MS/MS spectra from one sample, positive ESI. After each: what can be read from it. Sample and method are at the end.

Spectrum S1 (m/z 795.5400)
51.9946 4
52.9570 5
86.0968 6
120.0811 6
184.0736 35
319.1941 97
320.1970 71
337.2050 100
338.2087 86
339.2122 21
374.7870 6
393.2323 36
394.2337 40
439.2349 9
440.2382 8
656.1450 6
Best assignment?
Small ions: 120.0811 C8H10N+, 86.0968 C5H12N+. No formula scored well. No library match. Eluted at 434 s.

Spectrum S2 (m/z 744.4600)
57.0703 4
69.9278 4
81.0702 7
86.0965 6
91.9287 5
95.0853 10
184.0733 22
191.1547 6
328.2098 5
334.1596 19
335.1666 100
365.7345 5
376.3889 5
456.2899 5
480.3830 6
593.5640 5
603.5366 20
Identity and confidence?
Small ions: 95.0853 C7H11+, 86.0965 C5H12N+, 81.0702 C6H9+. No formula scored well. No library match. Eluted at 441 s.

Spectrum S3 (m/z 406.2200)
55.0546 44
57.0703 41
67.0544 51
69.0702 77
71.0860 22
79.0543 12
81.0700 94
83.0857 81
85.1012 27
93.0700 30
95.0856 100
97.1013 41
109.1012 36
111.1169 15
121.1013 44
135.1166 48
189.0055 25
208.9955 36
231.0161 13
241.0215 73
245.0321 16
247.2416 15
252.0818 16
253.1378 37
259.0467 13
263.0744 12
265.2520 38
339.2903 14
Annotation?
Small ions: 135.1166 C10H15+, 121.1013 C9H13+, 111.1169 C8H15+, 109.1012 C8H13+, 97.1013 C7H13+, 95.0856 C7H11+, 93.0700 C7H9+, 85.1012 C6H13+, 83.0857 C6H11+, 81.0700 C6H9+, 79.0543 C6H7+, 71.0860 C5H11+, 69.0702 C5H9+, 67.0544 C5H7+, 57.0703 C4H9+, 55.0546 C4H7+. No formula scored well. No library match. Eluted at 464 s.

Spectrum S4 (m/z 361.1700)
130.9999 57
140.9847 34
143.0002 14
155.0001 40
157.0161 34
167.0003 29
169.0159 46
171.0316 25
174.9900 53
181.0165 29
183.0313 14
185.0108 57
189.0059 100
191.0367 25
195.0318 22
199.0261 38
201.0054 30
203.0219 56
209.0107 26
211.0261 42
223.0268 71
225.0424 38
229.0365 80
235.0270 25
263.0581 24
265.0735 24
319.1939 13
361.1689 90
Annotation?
Probably not a sample metabolite as such: nickel adduct ion, NiC17H35O2S+. (p = 0.69). Eluted at 467 s.

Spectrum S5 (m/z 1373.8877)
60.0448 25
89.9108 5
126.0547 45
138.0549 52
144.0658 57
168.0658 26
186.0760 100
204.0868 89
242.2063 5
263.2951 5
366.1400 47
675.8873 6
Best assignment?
Small ions: 168.0658 C8H10NO3+, 144.0658 C6H10NO3+, 138.0549 C7H8NO2+, 126.0547 C6H8NO2+, 60.0448 C2H6NO+. No formula scored well. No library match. Eluted at 523 s.

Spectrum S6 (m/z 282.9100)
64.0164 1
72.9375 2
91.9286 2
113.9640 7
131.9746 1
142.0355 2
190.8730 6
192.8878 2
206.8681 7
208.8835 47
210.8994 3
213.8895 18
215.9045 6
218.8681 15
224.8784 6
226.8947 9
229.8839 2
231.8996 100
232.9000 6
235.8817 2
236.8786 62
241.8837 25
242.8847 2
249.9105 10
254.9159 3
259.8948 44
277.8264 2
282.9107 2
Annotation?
Reads as inorganic or metal-containing ion. (p = 0.80). Eluted at 536 s.

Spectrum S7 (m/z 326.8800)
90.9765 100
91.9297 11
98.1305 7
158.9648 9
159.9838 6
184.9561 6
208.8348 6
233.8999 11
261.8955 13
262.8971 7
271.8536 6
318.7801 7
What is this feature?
Reads as inorganic or metal-containing ion. (p = 0.80). Eluted at 589 s.

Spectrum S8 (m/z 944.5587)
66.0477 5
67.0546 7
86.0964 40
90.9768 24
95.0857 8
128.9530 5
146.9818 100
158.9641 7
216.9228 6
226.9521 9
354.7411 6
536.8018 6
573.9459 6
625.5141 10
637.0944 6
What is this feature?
Small ions: 95.0857 C7H11+, 86.0964 C5H12N+, 67.0546 C5H7+. Often a marker: 86.0964 (leucine or isoleucine immonium); isomers are possible. No formula scored well. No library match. Eluted at 706 s.

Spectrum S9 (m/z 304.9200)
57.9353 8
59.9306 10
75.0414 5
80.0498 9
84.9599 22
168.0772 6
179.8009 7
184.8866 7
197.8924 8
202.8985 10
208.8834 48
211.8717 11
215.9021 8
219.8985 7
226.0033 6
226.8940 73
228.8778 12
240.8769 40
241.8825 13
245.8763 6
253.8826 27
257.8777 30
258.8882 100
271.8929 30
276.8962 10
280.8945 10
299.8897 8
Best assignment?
Reads as inorganic or metal-containing ion. (p = 0.80). Eluted at 713 s.

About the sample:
Organism: Mus musculus
Acquired on: Q Exactive
Preparation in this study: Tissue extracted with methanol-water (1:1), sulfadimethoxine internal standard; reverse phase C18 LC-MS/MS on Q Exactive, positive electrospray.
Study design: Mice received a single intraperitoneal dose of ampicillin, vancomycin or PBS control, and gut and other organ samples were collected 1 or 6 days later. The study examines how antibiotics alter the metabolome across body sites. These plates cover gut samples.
Extract: methanol-water (1:1)
Method: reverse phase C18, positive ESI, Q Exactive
Material: stomach
Study: ABX 3D Mouse Plates 1-16
Accession: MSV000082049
